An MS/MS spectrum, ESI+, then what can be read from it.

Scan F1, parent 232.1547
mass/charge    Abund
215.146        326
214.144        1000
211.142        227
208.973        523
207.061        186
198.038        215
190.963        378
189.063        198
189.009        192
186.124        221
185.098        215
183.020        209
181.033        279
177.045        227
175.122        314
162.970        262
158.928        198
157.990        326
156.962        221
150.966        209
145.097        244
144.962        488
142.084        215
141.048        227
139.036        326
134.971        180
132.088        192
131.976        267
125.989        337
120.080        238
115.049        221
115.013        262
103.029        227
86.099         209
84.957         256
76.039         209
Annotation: Best ion formula, uncertain: C11H22NO4+. Much of the strong signal is not assigned to this ion. Eluted at 1.4 min.

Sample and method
Organism or sample type: Homo sapiens
MS platform: maXis
Material: stool
Recent antibiotic use: <6 months
Clinical group: rotavirus vaccine non-responder
Extract: ethanol extraction
Data set: CMI - UVA Fecal Metabolomics 10.11.2018
Keywords: CMI, GNPS, Fecal, Metabolomics
